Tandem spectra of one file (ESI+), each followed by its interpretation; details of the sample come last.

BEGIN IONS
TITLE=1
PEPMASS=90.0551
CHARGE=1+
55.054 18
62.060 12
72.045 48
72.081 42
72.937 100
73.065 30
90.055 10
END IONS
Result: Likely formula C3H7NO2 ([M+H]+, ion C3H8NO2+). Some main peaks are unassigned, so the spectrum may be mixed. Eluted at 46 s.

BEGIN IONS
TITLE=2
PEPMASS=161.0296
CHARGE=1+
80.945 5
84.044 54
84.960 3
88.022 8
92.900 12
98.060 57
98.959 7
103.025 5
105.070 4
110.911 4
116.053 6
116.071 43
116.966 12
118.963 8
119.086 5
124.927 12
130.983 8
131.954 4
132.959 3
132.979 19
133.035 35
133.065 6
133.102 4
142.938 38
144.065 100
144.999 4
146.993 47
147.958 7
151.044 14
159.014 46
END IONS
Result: Precursor loses CO to 133.035. No confident formula. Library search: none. Eluted at 43 s.

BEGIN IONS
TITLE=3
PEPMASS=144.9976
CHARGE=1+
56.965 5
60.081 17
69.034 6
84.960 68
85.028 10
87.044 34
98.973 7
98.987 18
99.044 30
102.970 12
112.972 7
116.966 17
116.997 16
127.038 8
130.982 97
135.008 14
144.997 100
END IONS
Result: Likely inorganic or metal-containing ion. A better scan would help confirm this. Eluted at 42 s.

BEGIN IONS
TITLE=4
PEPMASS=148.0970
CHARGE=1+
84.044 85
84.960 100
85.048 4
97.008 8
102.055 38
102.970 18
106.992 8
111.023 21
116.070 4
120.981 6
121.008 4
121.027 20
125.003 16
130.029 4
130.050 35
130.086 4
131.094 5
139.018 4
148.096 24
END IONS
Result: The ion is C6H14NO3+. Some main peaks are unassigned, so the spectrum may be mixed. Eluted at 45 s.

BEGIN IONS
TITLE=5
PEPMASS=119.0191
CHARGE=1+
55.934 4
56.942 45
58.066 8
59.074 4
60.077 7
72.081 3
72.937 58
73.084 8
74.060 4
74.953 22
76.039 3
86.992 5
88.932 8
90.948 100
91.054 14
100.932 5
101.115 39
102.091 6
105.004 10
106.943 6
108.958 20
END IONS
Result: Likely inorganic or metal-containing ion. Eluted at 44 s.

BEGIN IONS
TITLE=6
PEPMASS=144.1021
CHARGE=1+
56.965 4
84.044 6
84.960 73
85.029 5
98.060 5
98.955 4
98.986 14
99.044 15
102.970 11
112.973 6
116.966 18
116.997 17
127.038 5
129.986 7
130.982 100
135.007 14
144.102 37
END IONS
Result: Best ion formula, uncertain: C7H14NO2+. This ion alone may not settle the call. Some main peaks are unassigned, so the spectrum may be mixed. Eluted at 45 s.

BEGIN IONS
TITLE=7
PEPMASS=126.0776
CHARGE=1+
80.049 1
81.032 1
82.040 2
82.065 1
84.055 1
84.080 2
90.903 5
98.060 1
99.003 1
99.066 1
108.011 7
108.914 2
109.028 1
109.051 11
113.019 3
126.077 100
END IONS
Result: Likely formula C4H7N5 ([M+H]+, ion C4H8N5+). Eluted at 43 s.

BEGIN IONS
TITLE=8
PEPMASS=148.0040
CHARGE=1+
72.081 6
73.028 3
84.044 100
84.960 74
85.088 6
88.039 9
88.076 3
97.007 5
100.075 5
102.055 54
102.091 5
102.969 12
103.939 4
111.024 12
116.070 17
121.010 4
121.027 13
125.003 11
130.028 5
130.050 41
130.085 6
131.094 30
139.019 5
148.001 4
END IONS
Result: No confident formula. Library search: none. Eluted at 45 s.

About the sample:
Organism or sample type: Mus musculus
Mass spectrometer: Q Exactive HF
Material: pancreatic islets
Title: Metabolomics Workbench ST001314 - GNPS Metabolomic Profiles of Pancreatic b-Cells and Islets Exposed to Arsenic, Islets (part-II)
